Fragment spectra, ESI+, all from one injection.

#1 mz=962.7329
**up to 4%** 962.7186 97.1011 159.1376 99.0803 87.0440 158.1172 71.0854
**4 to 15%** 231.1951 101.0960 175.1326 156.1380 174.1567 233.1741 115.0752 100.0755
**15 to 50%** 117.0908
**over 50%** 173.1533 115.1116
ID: Best ion formula, uncertain: C49H104NO16+. It comes off at 8.8 min.
Possible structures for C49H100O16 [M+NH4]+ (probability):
  CCCCOCC(C)OCC(C)OCC(C)OCC(C)OCC(C)OCC(C)OCC(C)OCC(C)OCC(C)OCC(C)OCC(C)OCC(C)OCC(C)OCC(C)OCC(C)O (in silico), p=0.13
  something else, p=0.87
Peak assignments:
  233.1741 = C12H25O4+
  231.1951 = C13H27O3+
  175.1326 = C9H19O3+
  173.1533 = C10H21O2+
  156.1380 = C9H18NO+
  117.0908 = C6H13O2+
  115.1116 = C7H15O+
  115.0752 = C6H11O2+
  101.0960 = C6H13O+

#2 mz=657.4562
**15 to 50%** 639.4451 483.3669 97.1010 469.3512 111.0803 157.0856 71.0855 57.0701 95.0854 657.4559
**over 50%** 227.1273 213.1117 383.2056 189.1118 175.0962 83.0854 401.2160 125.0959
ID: Best ion formula, uncertain: C36H65O10+. It comes off at 8.9 min.
Peak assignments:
  657.4559 = precursor
  639.4451 = C36H63O9+ (loss of H2O)
  483.3669 = C28H51O6+
  469.3512 = C27H49O6+
  401.2160 = C20H33O8+
  383.2056 = C20H31O7+
  227.1273 = C12H19O4+
  213.1117 = C11H17O4+
  189.1118 = C9H17O4+
  175.0962 = C8H15O4+
  157.0856 = C8H13O3+
  125.0959 = C8H13O+
  111.0803 = C7H11O+
  97.1010 = C7H13+
  95.0854 = C7H11+
  83.0854 = C6H11+
  71.0855 = C5H11+
  57.0701 = C4H9+

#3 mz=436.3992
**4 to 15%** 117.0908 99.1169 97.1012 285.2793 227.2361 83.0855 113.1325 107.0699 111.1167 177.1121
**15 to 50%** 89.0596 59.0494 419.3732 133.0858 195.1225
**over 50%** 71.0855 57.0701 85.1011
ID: [M+NH4]+ of C24H50O5; a weak lead is CCCCCCCCCCCCOCC(C)OCC(C)OCC(C)OCC(C)O or something close to it. Class: Organooxygen compounds. It comes off at 8.8 min.
Possible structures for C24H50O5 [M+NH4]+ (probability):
  CCCCCCCCCCCCOCC(C)OCC(C)OCC(C)OCC(C)O, p=0.55
  2-[2-[2-(2-dodecoxypropoxy)propoxy]propoxy]propan-1-ol, CCCCCCCCCCCCOC(C)COC(C)COC(C)COC(C)CO, p=0.21
  something else, p=0.24
Peak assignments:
  419.3732 = C24H51O5+ (loss of NH3)
  227.2361 = C15H31O+
  195.1225 = C8H19O5+
  117.0908 = C6H13O2+
  113.1325 = C8H17+
  111.1167 = C8H15+
  107.0699 = C4H11O3+
  99.1169 = C7H15+
  97.1012 = C7H13+
  85.1011 = C6H13+
  83.0855 = C6H11+
  71.0855 = C5H11+
  59.0494 = C3H7O+
  57.0701 = C4H9+

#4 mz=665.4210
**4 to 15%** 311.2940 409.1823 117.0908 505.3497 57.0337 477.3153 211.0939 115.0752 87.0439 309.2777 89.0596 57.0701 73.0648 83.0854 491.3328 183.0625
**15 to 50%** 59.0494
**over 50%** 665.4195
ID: Best ion formula, uncertain: C35H62NaO10+. It comes off at 8.8 min.
Peak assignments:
  665.4195 = precursor
  505.3497 = C28H50NaO6+
  491.3328 = C27H48NaO6+
  409.1823 = C19H30NaO8+
  311.2940 = C20H39O2+
  309.2777 = C20H37O2+
  211.0939 = C9H16NaO4+
  183.0625 = C7H12NaO4+
  117.0908 = C6H13O2+
  115.0752 = C6H11O2+
  87.0439 = C4H7O2+
  83.0854 = C6H11+
  73.0648 = C4H9O+
  59.0494 = C3H7O+
  57.0701 = C4H9+
  57.0337 = C3H5O+

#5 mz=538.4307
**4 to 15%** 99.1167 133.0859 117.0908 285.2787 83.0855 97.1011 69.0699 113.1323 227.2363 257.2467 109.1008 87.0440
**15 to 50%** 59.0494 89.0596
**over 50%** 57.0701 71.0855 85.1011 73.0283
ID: Best ion formula, uncertain: C28H60NO8+. A better scan would help confirm this. It comes off at 8.9 min.
Peak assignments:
  285.2787 = C18H37O2+
  257.2467 = C16H33O2+
  227.2363 = C15H31O+
  117.0908 = C6H13O2+
  113.1323 = C8H17+
  109.1008 = C8H13+
  99.1167 = C7H15+
  97.1011 = C7H13+
  87.0440 = C4H7O2+
  85.1011 = C6H13+
  83.0855 = C6H11+
  73.0283 = C3H5O2+
  71.0855 = C5H11+
  69.0699 = C5H9+
  59.0494 = C3H7O+
  57.0701 = C4H9+

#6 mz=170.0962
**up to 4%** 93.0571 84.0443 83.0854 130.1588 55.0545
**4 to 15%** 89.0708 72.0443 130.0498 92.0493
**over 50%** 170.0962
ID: Ion formula C12H12N+; adduct and structure open. It comes off at 9.0 min.

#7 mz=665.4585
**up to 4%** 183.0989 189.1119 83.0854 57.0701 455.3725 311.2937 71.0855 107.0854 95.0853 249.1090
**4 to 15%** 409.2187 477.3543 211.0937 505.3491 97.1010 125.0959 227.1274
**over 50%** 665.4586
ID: Best ion formula, uncertain: C36H66NaO9+. It comes off at 9.1 min.
Peak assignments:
  665.4586 = precursor
  505.3491 = C28H50NaO6+
  477.3543 = C27H50NaO5+
  455.3725 = C27H51O5+
  409.2187 = C20H34NaO7+
  311.2937 = C20H39O2+
  249.1090 = C12H18NaO4+
  227.1274 = C12H19O4+
  211.0937 = C9H16NaO4+
  189.1119 = C9H17O4+
  183.0989 = C8H16NaO3+
  125.0959 = C8H13O+
  107.0854 = C8H11+
  97.1010 = C7H13+
  95.0853 = C7H11+
  83.0854 = C6H11+
  71.0855 = C5H11+
  57.0701 = C4H9+

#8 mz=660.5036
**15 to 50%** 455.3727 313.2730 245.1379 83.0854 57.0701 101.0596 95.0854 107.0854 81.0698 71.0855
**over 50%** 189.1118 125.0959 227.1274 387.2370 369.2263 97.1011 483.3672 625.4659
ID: Best ion formula, uncertain: C36H70NO9+. It comes off at 9.1 min.
Peak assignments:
  625.4659 = C36H65O8+ (loss of H2O + NH3)
  483.3672 = C28H51O6+
  455.3727 = C27H51O5+
  387.2370 = C20H35O7+
  313.2730 = C19H37O3+
  245.1379 = C12H21O5+
  227.1274 = C12H19O4+
  189.1118 = C9H17O4+
  125.0959 = C8H13O+
  107.0854 = C8H11+
  101.0596 = C5H9O2+
  97.1011 = C7H13+
  95.0854 = C7H11+
  83.0854 = C6H11+
  81.0698 = C6H9+
  71.0855 = C5H11+
  57.0701 = C4H9+

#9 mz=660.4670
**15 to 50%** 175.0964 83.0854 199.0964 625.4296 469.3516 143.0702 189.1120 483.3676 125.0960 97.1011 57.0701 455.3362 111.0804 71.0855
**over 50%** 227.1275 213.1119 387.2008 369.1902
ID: Best ion formula, uncertain: C35H66NO10+. It comes off at 8.8 min.
Peak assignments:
  625.4296 = C35H61O9+ (loss of H2O + NH3)
  483.3676 = C28H51O6+
  469.3516 = C27H49O6+
  455.3362 = C26H47O6+
  387.2008 = C19H31O8+
  227.1275 = C12H19O4+
  213.1119 = C11H17O4+
  199.0964 = C10H15O4+
  189.1120 = C9H17O4+
  175.0964 = C8H15O4+
  143.0702 = C7H11O3+
  125.0960 = C8H13O+
  111.0804 = C7H11O+
  97.1011 = C7H13+
  83.0854 = C6H11+
  71.0855 = C5H11+
  57.0701 = C4H9+

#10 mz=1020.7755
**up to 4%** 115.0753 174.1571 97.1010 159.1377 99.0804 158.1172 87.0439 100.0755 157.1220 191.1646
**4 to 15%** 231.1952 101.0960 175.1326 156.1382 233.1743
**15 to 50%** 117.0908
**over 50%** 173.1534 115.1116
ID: Best ion formula, uncertain: C52H110NO17+. It comes off at 9.1 min.
Possible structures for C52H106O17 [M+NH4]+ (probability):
  CCCCOCC(C)OCC(C)OCC(C)OCC(C)OCC(C)OCC(C)OCC(C)OCC(C)OCC(C)OCC(C)OCC(C)OCC(C)OCC(C)OCC(C)OCC(C)OCC(C)O, p=0.48
  something else, p=0.52
Peak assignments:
  233.1743 = C12H25O4+
  231.1952 = C13H27O3+
  175.1326 = C9H19O3+
  173.1534 = C10H21O2+
  156.1382 = C9H18NO+
  117.0908 = C6H13O2+
  115.1116 = C7H15O+
  101.0960 = C6H13O+

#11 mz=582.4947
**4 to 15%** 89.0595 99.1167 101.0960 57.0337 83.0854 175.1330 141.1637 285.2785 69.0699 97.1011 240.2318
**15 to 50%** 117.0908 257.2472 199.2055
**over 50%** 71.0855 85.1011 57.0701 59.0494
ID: [M+NH4]+ of C31H64O8; a weak lead is CCCCCCCCCCCCOCC(C)OCC(C)OCC(C)OCC(C)OCC(C)OCCOCCO or something close to it. Class: Organooxygen compounds. It comes off at 8.9 min.
Possible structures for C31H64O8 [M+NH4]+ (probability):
  CCCCCCCCCCOCC(C)OCC(C)OCC(C)OCC(C)OCC(C)OCC(C)OCC(C)O (in silico), p=0.11
  CCCCCCCCCCCCOCC(C)OCC(C)OCC(C)OCC(C)OCC(C)OCCOCCO, p=0.06
  CCCCCCCCCCCCCOCC(C)OCC(C)OCC(C)OCC(C)OCCOCCOCCO, p=0.05
  something else, p=0.78
Peak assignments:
  285.2785 = C18H37O2+
  257.2472 = C16H33O2+
  240.2318 = C15H30NO+
  199.2055 = C13H27O+
  175.1330 = C9H19O3+
  141.1637 = C10H21+
  117.0908 = C6H13O2+
  101.0960 = C6H13O+
  99.1167 = C7H15+
  97.1011 = C7H13+
  85.1011 = C6H13+
  83.0854 = C6H11+
  71.0855 = C5H11+
  69.0699 = C5H9+
  59.0494 = C3H7O+
  57.0701 = C4H9+
  57.0337 = C3H5O+

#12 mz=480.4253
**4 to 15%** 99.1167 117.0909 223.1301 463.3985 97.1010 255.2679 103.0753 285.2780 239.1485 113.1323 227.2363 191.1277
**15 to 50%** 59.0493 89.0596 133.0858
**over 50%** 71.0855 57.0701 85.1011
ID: [M+NH4]+ of C26H54O6; a weak lead is CCCCCCCCCCCCCOCC(C)OCC(C)OCC(C)OCCOCCO or something close to it. It comes off at 8.8 min.
Possible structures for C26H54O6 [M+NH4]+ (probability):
  CCCCCCCCCCCCCOCC(C)OCC(C)OCC(C)OCCOCCO, p=0.35
  CCCCCCCCCCCCCCOCC(C)OCC(C)OCCOCCOCCO, p=0.05
  something else, p=0.60
Peak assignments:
  463.3985 = C26H55O6+ (loss of NH3)
  255.2679 = C17H35O+
  239.1485 = C10H23O6+
  227.2363 = C15H31O+
  191.1277 = C9H19O4+
  117.0909 = C6H13O2+
  113.1323 = C8H17+
  103.0753 = C5H11O2+
  99.1167 = C7H15+
  97.1010 = C7H13+
  85.1011 = C6H13+
  71.0855 = C5H11+
  59.0493 = C3H7O+
  57.0701 = C4H9+

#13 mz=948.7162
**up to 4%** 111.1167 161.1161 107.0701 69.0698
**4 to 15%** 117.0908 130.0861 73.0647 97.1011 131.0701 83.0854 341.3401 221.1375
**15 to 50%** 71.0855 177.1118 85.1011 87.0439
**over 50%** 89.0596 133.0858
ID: Ion C48H102NO16+, likely [M+NH4]+ of C48H98O16; structure open. It comes off at 9.2 min.
Possible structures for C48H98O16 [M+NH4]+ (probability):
  CCCCCCCCCCCCCCCCCCOCCOCCOCCOCCOCCOCCOCCOCCOCCOCCOCCOCCOCCOCCOCCO, p=0.48
  something else, p=0.52
Peak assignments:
  341.3401 = C22H45O2+
  221.1375 = C10H21O5+
  177.1118 = C8H17O4+
  133.0858 = C6H13O3+
  131.0701 = C6H11O3+
  117.0908 = C6H13O2+
  97.1011 = C7H13+
  89.0596 = C4H9O2+
  87.0439 = C4H7O2+
  85.1011 = C6H13+
  83.0854 = C6H11+
  73.0647 = C4H9O+
  71.0855 = C5H11+

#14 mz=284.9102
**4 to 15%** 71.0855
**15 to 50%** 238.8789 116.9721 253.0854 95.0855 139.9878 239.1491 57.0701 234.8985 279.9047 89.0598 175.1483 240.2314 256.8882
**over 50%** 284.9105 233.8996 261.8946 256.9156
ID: Reads as inorganic or metal-containing ion. It comes off at 9.2 min.

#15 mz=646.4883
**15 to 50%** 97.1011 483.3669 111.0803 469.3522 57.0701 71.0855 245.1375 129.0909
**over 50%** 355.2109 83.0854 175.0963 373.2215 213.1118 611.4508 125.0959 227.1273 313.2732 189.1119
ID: Best ion formula, uncertain: C35H68NO9+. It comes off at 9.0 min.
Peak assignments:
  611.4508 = C35H63O8+ (loss of H2O + NH3)
  483.3669 = C28H51O6+
  469.3522 = C27H49O6+
  373.2215 = C19H33O7+
  355.2109 = C19H31O6+
  313.2732 = C19H37O3+
  245.1375 = C12H21O5+
  227.1273 = C12H19O4+
  213.1118 = C11H17O4+
  189.1119 = C9H17O4+
  175.0963 = C8H15O4+
  129.0909 = C7H13O2+
  125.0959 = C8H13O+
  111.0803 = C7H11O+
  97.1011 = C7H13+
  83.0854 = C6H11+
  71.0855 = C5H11+
  57.0701 = C4H9+

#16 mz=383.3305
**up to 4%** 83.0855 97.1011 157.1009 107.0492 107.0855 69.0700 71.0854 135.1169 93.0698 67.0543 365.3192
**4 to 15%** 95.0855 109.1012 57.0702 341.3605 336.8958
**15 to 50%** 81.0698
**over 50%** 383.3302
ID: [M+H]+ of C27H42O; a weak lead is 3,5-cholestadien-7-one, CC(C)CCCC(C)C1CCC2C3C(=O)C=C4C=CCCC4(C)C3CCC12C or something close to it. Class: Steroids and steroid derivatives. It comes off at 9.2 min.
Possible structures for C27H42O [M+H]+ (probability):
  3,5-cholestadien-7-one, CC(C)CCCC(C)C1CCC2C3C(=O)C=C4C=CCCC4(C)C3CCC12C, p=0.41
  CC(C)CCCC(C)C1CCC2C3=CC=C4CC(=O)CCC4(C)C3CCC21C, p=0.20
  CC(C)CCCC(C)C1CCC2C3=CC(=O)C4CC=CCC4(C)C3CCC21C, p=0.06
  something else, p=0.33
Peak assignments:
  383.3302 = precursor
  365.3192 = C27H41+ (loss of H2O)
  157.1009 = C12H13+
  135.1169 = C10H15+
  109.1012 = C8H13+
  107.0855 = C8H11+
  107.0492 = C7H7O+
  97.1011 = C7H13+
  95.0855 = C7H11+
  93.0698 = C7H9+
  83.0855 = C6H11+
  81.0698 = C6H9+
  71.0854 = C5H11+
  69.0700 = C5H9+
  67.0543 = C5H7+
  57.0702 = C4H9+

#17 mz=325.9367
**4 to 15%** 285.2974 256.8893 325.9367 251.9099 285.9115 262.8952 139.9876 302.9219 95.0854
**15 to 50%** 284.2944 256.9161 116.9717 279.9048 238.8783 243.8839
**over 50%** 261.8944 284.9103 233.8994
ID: Reads as inorganic or metal-containing ion. It comes off at 9.1 min.

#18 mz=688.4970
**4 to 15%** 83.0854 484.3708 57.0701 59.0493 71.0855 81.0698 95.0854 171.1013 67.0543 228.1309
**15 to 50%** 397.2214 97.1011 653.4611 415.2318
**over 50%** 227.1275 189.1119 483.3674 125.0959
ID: Best ion formula, uncertain: C37H70NO10+. It comes off at 9.0 min.
Peak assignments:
  653.4611 = C37H65O9+ (loss of H2O + NH3)
  483.3674 = C28H51O6+
  415.2318 = C21H35O8+
  227.1275 = C12H19O4+
  189.1119 = C9H17O4+
  171.1013 = C9H15O3+
  125.0959 = C8H13O+
  97.1011 = C7H13+
  95.0854 = C7H11+
  83.0854 = C6H11+
  81.0698 = C6H9+
  71.0855 = C5H11+
  67.0543 = C5H7+
  59.0493 = C3H7O+
  57.0701 = C4H9+

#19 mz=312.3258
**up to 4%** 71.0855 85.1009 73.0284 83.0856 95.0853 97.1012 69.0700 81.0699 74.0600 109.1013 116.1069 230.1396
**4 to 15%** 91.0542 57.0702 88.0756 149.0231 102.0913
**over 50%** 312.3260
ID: Ion formula C20H42NO+; adduct and structure open. It comes off at 9.2 min.
Peak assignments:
  312.3260 = precursor
  116.1069 = C6H14NO+
  109.1013 = C8H13+
  102.0913 = C5H12NO+
  97.1012 = C7H13+
  95.0853 = C7H11+
  88.0756 = C4H10NO+
  85.1009 = C6H13+
  83.0856 = C6H11+
  81.0699 = C6H9+
  74.0600 = C3H8NO+
  71.0855 = C5H11+
  69.0700 = C5H9+
  57.0702 = C4H9+

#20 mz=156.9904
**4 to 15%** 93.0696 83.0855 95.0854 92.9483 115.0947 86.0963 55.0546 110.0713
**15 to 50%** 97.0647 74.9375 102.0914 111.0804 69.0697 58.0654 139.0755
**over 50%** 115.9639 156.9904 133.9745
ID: Reads as inorganic or metal-containing ion. A better scan would help confirm this. It comes off at 9.0 min.

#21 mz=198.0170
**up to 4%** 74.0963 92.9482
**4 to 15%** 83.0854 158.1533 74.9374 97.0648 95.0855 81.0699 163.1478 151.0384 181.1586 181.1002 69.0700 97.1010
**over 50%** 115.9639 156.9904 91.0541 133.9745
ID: Unassigned. It comes off at 8.9 min.

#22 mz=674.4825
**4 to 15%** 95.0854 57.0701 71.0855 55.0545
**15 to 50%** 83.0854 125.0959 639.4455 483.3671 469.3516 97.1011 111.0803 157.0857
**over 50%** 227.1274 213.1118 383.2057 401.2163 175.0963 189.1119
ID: Best ion formula, uncertain: C36H68NO10+. It comes off at 8.9 min.
Peak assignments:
  639.4455 = C36H63O9+ (loss of H2O + NH3)
  483.3671 = C28H51O6+
  469.3516 = C27H49O6+
  401.2163 = C20H33O8+
  227.1274 = C12H19O4+
  213.1118 = C11H17O4+
  189.1119 = C9H17O4+
  175.0963 = C8H15O4+
  157.0857 = C8H13O3+
  125.0959 = C8H13O+
  111.0803 = C7H11O+
  97.1011 = C7H13+
  95.0854 = C7H11+
  83.0854 = C6H11+
  71.0855 = C5H11+
  57.0701 = C4H9+
  55.0545 = C4H7+

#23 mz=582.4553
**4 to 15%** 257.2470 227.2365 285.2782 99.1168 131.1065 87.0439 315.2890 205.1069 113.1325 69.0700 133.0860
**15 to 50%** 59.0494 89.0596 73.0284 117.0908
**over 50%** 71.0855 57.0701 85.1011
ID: Ion C30H64NO9+, likely [M+NH4]+ of C30H60O9; structure open. It comes off at 8.8 min.
Peak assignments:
  315.2890 = C19H39O3+
  285.2782 = C18H37O2+
  257.2470 = C16H33O2+
  227.2365 = C15H31O+
  205.1069 = C9H17O5+
  133.0860 = C6H13O3+
  131.1065 = C7H15O2+
  117.0908 = C6H13O2+
  113.1325 = C8H17+
  99.1168 = C7H15+
  89.0596 = C4H9O2+
  87.0439 = C4H7O2+
  85.1011 = C6H13+
  73.0284 = C3H5O2+
  71.0855 = C5H11+
  69.0700 = C5H9+
  59.0494 = C3H7O+
  57.0701 = C4H9+

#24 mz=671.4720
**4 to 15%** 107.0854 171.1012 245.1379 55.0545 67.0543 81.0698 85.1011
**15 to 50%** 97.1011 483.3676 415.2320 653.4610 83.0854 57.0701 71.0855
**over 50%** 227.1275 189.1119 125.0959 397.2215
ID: Best ion formula, uncertain: C37H67O10+. It comes off at 9.0 min.
Peak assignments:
  653.4610 = C37H65O9+ (loss of H2O)
  483.3676 = C28H51O6+
  415.2320 = C21H35O8+
  397.2215 = C21H33O7+
  245.1379 = C12H21O5+
  227.1275 = C12H19O4+
  189.1119 = C9H17O4+
  171.1012 = C9H15O3+
  125.0959 = C8H13O+
  107.0854 = C8H11+
  97.1011 = C7H13+
  85.1011 = C6H13+
  83.0854 = C6H11+
  81.0698 = C6H9+
  71.0855 = C5H11+
  67.0543 = C5H7+
  57.0701 = C4H9+
  55.0545 = C4H7+

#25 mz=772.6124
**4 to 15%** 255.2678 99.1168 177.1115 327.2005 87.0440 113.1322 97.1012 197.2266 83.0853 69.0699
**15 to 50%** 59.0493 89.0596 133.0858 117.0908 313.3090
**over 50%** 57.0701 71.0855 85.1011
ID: [M+NH4]+ of C40H82O12; a weak lead is CCCCCCCCCCCCCCCCCCOCCOCCOCCOCCOCCOCCOCCOCCOCCOCCOCCO or something close to it. Class: Organooxygen compounds. It comes off at 9.2 min.
Possible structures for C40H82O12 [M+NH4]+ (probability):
  CCCCCCCCCCCCCOCC(C)OCC(C)OCC(C)OCC(C)OCC(C)OCCOCCOCCOCCOCCOCCO, p=0.30
  CCCCCCCCCCCCOCC(C)OCC(C)OCC(C)OCC(C)OCC(C)OCC(C)OCCOCCOCCOCCOCCO, p=0.04
  CCCCCCCCCCCCCCCCCCOCCOCCOCCOCCOCCOCCOCCOCCOCCOCCOCCO, p=0.03
  CCCCCCCCCCCCCCOCC(C)OCC(C)OCC(C)OCC(C)OCCOCCOCCOCCOCCOCCOCCO (in silico), p=0.03
  something else, p=0.60
Peak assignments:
  327.2005 = C14H31O8+
  313.3090 = C20H41O2+
  255.2678 = C17H35O+
  197.2266 = C14H29+
  177.1115 = C8H17O4+
  133.0858 = C6H13O3+
  117.0908 = C6H13O2+
  113.1322 = C8H17+
  99.1168 = C7H15+
  97.1012 = C7H13+
  89.0596 = C4H9O2+
  87.0440 = C4H7O2+
  85.1011 = C6H13+
  83.0853 = C6H11+
  71.0855 = C5H11+
  69.0699 = C5H9+
  59.0493 = C3H7O+
  57.0701 = C4H9+

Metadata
Source given for the study: built environment
Mass spectrometer: Q Exactive
Extract: 50% ethanol
Method: C18 positive ESI Q Exactive Plus
Material: metal surface swab
Surface location: building_door_handle
Setting: office building
Dataset: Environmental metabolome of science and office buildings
Tags: built environment
